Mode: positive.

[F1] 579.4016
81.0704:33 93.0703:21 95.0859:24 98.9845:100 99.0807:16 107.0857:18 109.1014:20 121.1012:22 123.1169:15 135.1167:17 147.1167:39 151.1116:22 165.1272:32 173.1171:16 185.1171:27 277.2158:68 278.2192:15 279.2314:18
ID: Tentative formulas, best first: C30H60O8P+ (score 0.47, explains 96%). Fragments with one fitting formula: 147.1167 C11H15+, 135.1167 C10H15+, 123.1169 C9H15+, 121.1012 C9H13+, 109.1014 C8H13+, 107.0857 C8H11+, 99.0807 C6H11O+, 95.0859 C7H11+, 93.0703 C7H9+, 81.0704 C6H9+. RT 286 s.

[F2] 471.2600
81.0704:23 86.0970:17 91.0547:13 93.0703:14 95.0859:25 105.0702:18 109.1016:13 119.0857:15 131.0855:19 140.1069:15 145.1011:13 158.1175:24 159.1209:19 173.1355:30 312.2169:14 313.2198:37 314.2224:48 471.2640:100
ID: Fragments with one fitting formula: 145.1011 C11H13+, 131.0855 C10H11+, 119.0857 C9H11+, 109.1016 C8H13+, 105.0702 C8H9+, 95.0859 C7H11+, 93.0703 C7H9+, 91.0547 C7H7+, 86.0970 C5H12N+, 81.0704 C6H9+. Possible markers: 91.0547 (benzyl or tropylium), 86.0970 (leucine or isoleucine immonium). RT 280 s.

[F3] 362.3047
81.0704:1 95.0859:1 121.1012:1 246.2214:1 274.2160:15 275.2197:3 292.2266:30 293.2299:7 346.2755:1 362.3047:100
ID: Ion formula probably C23H40NO2+. RT 277 s.
Peaks:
- 362.3047: C23H40NO2+ precursor
- 292.2266: C18H30NO2+ (C5H10 lost)
- 274.2160: C18H28NO+ (C5H12O lost)

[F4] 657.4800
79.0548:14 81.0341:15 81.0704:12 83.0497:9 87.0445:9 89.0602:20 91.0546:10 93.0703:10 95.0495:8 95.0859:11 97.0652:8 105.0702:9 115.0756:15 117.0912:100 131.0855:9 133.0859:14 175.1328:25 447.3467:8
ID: Likely PPG (11), CC(O)COC(C)COC(C)COC(C)COC(C)COC(C)COC(C)COC(C)COC(C)COC(C)COC(C)CO (C33H68O12, [M+H]+). Likely class: Organooxygen compounds. RT 285 s.
Peaks:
- 175.1328: C9H19O3+
- 131.0855: C10H11+
- 117.0912: C6H13O2+
- 115.0756: C6H11O2+
- 105.0702: C8H9+
- 97.0652: C6H9O+
- 95.0859: C7H11+
- 95.0495: C6H7O+
- 93.0703: C7H9+
- 91.0546: C7H7+
- 89.0602: C4H9O2+ (piece *COC(C)CO)
- 87.0445: C4H7O2+
- 83.0497: C5H7O+
- 81.0704: C6H9+
- 81.0341: C5H5O+
- 79.0548: C6H7+
Chance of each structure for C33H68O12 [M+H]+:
- PPG (11), CC(O)COC(C)COC(C)COC(C)COC(C)COC(C)COC(C)COC(C)COC(C)COC(C)COC(C)CO: 78%
- other: 22%

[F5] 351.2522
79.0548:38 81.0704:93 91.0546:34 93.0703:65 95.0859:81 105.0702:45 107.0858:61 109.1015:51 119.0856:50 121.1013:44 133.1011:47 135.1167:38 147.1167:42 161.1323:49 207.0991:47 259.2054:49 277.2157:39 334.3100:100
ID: Fragments with one fitting formula: 161.1323 C12H17+, 147.1167 C11H15+, 135.1167 C10H15+, 121.1013 C9H13+, 119.0856 C9H11+, 109.1015 C8H13+, 107.0858 C8H11+, 105.0702 C8H9+, 95.0859 C7H11+, 93.0703 C7H9+, 91.0546 C7H7+, 81.0704 C6H9+, 79.0548 C6H7+. Possible markers: 91.0546 (benzyl or tropylium). RT 278 s.

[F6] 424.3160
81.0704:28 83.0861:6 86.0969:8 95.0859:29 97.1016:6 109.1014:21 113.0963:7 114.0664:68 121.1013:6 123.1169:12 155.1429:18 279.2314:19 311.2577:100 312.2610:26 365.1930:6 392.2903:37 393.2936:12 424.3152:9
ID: Tentative formulas, best first: C23H42N3O4+ (score 0.51, explains 84%). Top candidate: [M+H]+ of C23H41N3O4. If C23H42N3O4+: fragments: 392.2903 C22H38N3O3+, 311.2577 C19H35O3+, 279.2314 C18H31O2+, 155.1429 C10H19O+, 123.1169 C9H15+, 121.1013 C9H13+, 114.0664 C4H8N3O+, 113.0963 C7H13O+, 109.1014 C8H13+, 97.1016 C7H13+, 95.0859 C7H11+, 86.0969 C5H12N+, 83.0861 C6H11+, 81.0704 C6H9+. Losses from the precursor: CH4O to 392.2903. RT 279 s.

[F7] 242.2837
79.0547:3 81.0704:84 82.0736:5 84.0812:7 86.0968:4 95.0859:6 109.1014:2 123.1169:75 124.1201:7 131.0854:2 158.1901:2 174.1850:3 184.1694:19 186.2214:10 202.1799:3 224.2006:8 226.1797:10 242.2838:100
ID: Ion formula C16H36N+; adduct and structure open. RT 284 s.

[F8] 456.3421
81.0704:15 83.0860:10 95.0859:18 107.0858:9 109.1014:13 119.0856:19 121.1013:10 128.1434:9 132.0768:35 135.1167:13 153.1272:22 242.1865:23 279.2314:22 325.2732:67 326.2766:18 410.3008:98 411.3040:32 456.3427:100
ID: Tentative formulas, best first: C24H46N3O5+ (score 0.45, explains 89%). Losses from the precursor: C2H6O to 410.3008. Fragments with one fitting formula: 135.1167 C10H15+, 128.1434 C8H18N+, 121.1013 C9H13+, 119.0856 C9H11+, 109.1014 C8H13+, 107.0858 C8H11+, 95.0859 C7H11+, 83.0860 C6H11+, 81.0704 C6H9+. RT 290 s.

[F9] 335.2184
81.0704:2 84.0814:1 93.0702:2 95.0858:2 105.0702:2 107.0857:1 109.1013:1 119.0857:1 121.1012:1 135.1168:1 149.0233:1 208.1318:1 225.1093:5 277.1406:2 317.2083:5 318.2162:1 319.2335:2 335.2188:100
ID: Tentative formulas, best first: C15H31N2O6+ (score 0.65, explains 95%). Top candidate: [M+H]+ of C15H30N2O6. If C15H31N2O6+: fragment formulas: 317.2083 C15H29N2O5+, 277.1406 C11H21N2O6+, 225.1093 C7H17N2O6+, 149.0233 C8H5O3+, 135.1168 C10H15+, 121.1012 C9H13+, 119.0857 C9H11+, 109.1013 C8H13+, 107.0857 C8H11+, 105.0702 C8H9+, 95.0858 C7H11+, 93.0702 C7H9+, 84.0814 C5H10N+, 81.0704 C6H9+. Losses from the precursor: H2O to 317.2083. RT 283 s.

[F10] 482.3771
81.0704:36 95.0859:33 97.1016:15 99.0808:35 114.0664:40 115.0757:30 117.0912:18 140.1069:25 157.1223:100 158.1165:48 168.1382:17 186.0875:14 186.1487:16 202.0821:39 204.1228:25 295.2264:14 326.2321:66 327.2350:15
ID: Fragments with one fitting formula: 117.0912 C6H13O2+, 115.0757 C6H11O2+, 114.0664 C4H8N3O+, 99.0808 C6H11O+, 97.1016 C7H13+, 95.0859 C7H11+, 81.0704 C6H9+. RT 289 s.

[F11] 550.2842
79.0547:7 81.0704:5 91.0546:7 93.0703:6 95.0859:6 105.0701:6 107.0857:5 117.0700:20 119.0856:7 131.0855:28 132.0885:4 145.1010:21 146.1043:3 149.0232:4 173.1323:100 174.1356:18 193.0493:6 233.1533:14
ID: Likely formula C25H40O12 ([M+NH4]+, ion C25H44NO12+). RT 285 s.
Peaks:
- 233.1533: C15H21O2+
- 193.0493: C10H9O4+
- 173.1323: C13H17+
- 149.0232: C8H5O3+
- 145.1010: C11H13+
- 131.0855: C10H11+
- 119.0856: C9H11+
- 117.0700: C9H9+
- 107.0857: C8H11+
- 105.0701: C8H9+
- 95.0859: C7H11+
- 93.0703: C7H9+
- 91.0546: C7H7+
- 81.0704: C6H9+
- 79.0547: C6H7+

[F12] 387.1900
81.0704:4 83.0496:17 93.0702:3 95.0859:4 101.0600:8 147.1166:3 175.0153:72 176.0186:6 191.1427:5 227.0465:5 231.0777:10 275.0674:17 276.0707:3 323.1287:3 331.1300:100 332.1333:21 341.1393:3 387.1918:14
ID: Ion formula probably C21H27N2O5+. This scan alone may not settle the call. RT 285 s.
Peaks:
- 387.1918: C21H27N2O5+ precursor
- 331.1300: C17H19N2O5+ (C4H8 lost)
- 275.0674: C13H11N2O5+
- 231.0777: C12H11N2O3+
- 227.0465: C12H7N2O3+
- 191.1427: C13H19O+
- 101.0600: C5H9O2+
- 83.0496: C5H7O+

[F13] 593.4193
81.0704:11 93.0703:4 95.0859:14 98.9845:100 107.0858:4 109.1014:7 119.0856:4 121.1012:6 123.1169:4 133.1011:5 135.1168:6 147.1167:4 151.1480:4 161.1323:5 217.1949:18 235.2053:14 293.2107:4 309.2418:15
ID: Tentative formulas, best first: C31H62O8P+ (score 0.18, explains 94%). Fragments with one fitting formula: 135.1168 C10H15+, 121.1012 C9H13+, 109.1014 C8H13+, 95.0859 C7H11+, 81.0704 C6H9+. RT 288 s.

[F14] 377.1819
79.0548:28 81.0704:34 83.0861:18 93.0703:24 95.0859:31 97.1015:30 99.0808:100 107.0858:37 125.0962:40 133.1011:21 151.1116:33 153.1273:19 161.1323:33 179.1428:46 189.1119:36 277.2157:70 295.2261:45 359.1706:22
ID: Ion formula probably C17H29O9+. This scan alone may not settle the call. RT 291 s.
Peaks:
- 359.1706: C17H27O8+ (H2O lost)
- 189.1119: C9H17O4+
- 179.1428: C12H19O+
- 161.1323: C12H17+
- 153.1273: C10H17O+
- 151.1116: C10H15O+
- 125.0962: C8H13O+
- 107.0858: C8H11+
- 99.0808: C6H11O+
- 97.1015: C7H13+
- 95.0859: C7H11+
- 93.0703: C7H9+
- 83.0861: C6H11+
- 81.0704: C6H9+
- 79.0548: C6H7+

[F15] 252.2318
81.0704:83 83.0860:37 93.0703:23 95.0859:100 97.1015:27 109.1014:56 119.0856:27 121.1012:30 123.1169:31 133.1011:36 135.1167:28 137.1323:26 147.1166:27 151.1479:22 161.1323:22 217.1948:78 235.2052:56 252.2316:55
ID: Tentatively the lipid FA 16:2 amide (C16H29NO, [M+H]+). RT 279 s.
Peaks:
- 252.2316: C16H30NO+ precursor
- 235.2052: C16H27O+ (NH3 lost)
- 217.1948: C16H25+ (H2O + NH3 lost)
- 151.1479: C11H19+
- 137.1323: C10H17+
- 135.1167: C10H15+
- 123.1169: C9H15+
- 121.1012: C9H13+
- 119.0856: C9H11+
- 109.1014: C8H13+
- 97.1015: C7H13+
- 95.0859: C7H11+
- 93.0703: C7H9+
- 83.0860: C6H11+
- 81.0704: C6H9+

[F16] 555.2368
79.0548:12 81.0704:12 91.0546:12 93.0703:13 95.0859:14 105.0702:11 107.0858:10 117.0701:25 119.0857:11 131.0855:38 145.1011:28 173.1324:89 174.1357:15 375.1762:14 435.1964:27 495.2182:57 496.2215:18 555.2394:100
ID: Losses from the precursor: C2H4O2 to 495.2182, C6H12O6 to 375.1762. Fragments with one fitting formula: 173.1324 C13H17+, 145.1011 C11H13+, 131.0855 C10H11+, 119.0857 C9H11+, 117.0701 C9H9+, 107.0858 C8H11+, 105.0702 C8H9+, 95.0859 C7H11+, 93.0703 C7H9+, 91.0546 C7H7+, 81.0704 C6H9+, 79.0548 C6H7+. RT 284 s.

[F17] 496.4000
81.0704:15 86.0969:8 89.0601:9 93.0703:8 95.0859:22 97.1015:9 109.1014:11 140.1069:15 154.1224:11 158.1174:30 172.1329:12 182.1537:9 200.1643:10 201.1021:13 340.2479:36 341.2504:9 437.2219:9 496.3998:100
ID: Ion formula probably C29H54NO5+. RT 292 s.
Peaks:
- 496.3998: C29H54NO5+ precursor
- 340.2479: C19H34NO4+
- 200.1643: C11H22NO2+
- 182.1537: C11H20NO+
- 172.1329: C9H18NO2+
- 158.1174: C8H16NO2+
- 154.1224: C9H16NO+
- 140.1069: C8H14NO+
- 109.1014: C8H13+
- 97.1015: C7H13+
- 95.0859: C7H11+
- 93.0703: C7H9+
- 86.0969: C5H12N+
- 81.0704: C6H9+

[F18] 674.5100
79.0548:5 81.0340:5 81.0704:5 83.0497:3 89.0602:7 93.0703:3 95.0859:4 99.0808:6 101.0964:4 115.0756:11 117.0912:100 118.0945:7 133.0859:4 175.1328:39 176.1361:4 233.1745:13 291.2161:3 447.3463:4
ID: Tentative formulas, best first: C37H73NO7P+ (score 0.81, explains 92%). Top candidate: [M+H]+ of C37H72NO7P. If C37H73NO7P+: fragment formulas: 233.1745 C12H25O4+, 175.1328 C9H19O3+, 117.0912 C6H13O2+, 115.0756 C6H11O2+, 99.0808 C6H11O+, 95.0859 C7H11+, 81.0704 C6H9+, 81.0340 C5H5O+, 79.0548 C6H7+. RT 284 s.

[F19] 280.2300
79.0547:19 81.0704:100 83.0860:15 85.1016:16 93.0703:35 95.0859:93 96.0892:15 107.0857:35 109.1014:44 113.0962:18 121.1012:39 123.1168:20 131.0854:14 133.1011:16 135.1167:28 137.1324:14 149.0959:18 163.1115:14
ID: Fragments with one fitting formula: 79.0547 C6H7+. RT 287 s.

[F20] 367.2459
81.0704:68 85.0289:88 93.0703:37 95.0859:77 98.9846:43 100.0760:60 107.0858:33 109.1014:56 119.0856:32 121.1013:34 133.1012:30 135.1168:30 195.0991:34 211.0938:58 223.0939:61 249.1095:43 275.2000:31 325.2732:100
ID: Fragments with one fitting formula: 135.1168 C10H15+, 121.1013 C9H13+, 119.0856 C9H11+, 109.1014 C8H13+, 107.0858 C8H11+, 100.0760 C5H10NO+, 95.0859 C7H11+, 93.0703 C7H9+, 85.0289 C4H5O2+, 81.0704 C6H9+. RT 288 s.

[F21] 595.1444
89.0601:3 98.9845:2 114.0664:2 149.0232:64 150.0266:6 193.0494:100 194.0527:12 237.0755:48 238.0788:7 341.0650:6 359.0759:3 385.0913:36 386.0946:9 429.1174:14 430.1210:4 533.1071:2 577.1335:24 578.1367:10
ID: [M+H]+ of C30H26O13; best candidate, uncertain: O=C(O)c1ccc(C(=O)OCCOC(=O)c2ccc(C(=O)OCCOC(=O)c3ccc(C(=O)OCCO)cc3)cc2)cc1. RT 284 s.
Peaks:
- 577.1335: C30H25O12+ (H2O lost)
- 429.1174: C22H21O9+
- 385.0913: C20H17O8+
- 341.0650: C18H13O7+
- 237.0755: C12H13O5+
- 193.0494: C10H9O4+
- 149.0232: C8H5O3+
Chance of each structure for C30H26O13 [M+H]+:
- O=C(O)c1ccc(C(=O)OCCOC(=O)c2ccc(C(=O)OCCOC(=O)c3ccc(C(=O)OCCO)cc3)cc2)cc1: 61%
- other: 39%

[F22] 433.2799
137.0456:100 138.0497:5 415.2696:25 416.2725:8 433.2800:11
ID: Ion formula probably C23H37N4O4+. RT 276 s.
Peaks:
- 433.2800: C23H37N4O4+ precursor
- 415.2696: C23H35N4O3+ (H2O lost)
- 137.0456: C5H5N4O+

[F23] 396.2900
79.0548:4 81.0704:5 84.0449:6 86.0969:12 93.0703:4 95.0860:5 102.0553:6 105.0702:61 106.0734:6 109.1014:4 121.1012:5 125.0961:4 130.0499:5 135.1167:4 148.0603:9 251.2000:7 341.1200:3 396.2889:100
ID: Tentative formulas, best first: C26H38NO2+ (score 0.54, explains 77%). If C26H38NO2+: assigned ions: 251.2000 C16H27O2+, 135.1167 C10H15+, 125.0961 C8H13O+, 121.1012 C9H13+, 109.1014 C8H13+, 105.0702 C8H9+, 102.0553 C4H8NO2+, 95.0860 C7H11+, 93.0703 C7H9+, 86.0969 C5H12N+, 84.0449 C4H6NO+, 81.0704 C6H9+, 79.0548 C6H7+. RT 278 s.

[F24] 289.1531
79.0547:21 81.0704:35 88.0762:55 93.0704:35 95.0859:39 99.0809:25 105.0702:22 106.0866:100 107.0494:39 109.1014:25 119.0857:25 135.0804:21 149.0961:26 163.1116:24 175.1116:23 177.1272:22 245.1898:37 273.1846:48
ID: Fragments with one fitting formula: 119.0857 C9H11+, 109.1014 C8H13+, 107.0494 C7H7O+, 106.0866 C4H12NO2+, 105.0702 C8H9+, 99.0809 C6H11O+, 95.0859 C7H11+, 93.0704 C7H9+, 88.0762 C4H10NO+, 81.0704 C6H9+, 79.0547 C6H7+. RT 289 s.

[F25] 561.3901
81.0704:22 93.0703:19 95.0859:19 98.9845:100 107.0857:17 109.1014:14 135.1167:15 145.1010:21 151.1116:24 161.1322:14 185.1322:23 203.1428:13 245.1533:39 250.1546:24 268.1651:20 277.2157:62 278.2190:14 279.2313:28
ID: Fragments with one fitting formula: 161.1322 C12H17+, 145.1010 C11H13+, 135.1167 C10H15+, 109.1014 C8H13+, 107.0857 C8H11+, 95.0859 C7H11+, 93.0703 C7H9+, 81.0704 C6H9+. RT 293 s.

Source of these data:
Organism or sample type: Homo sapiens
MS platform: Q Exactive
Preparation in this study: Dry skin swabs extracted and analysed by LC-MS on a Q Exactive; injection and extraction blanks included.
Clinical group: post rupture
Material: skin swab, left hip (dry swab)
Time: 18 days since placement
Project: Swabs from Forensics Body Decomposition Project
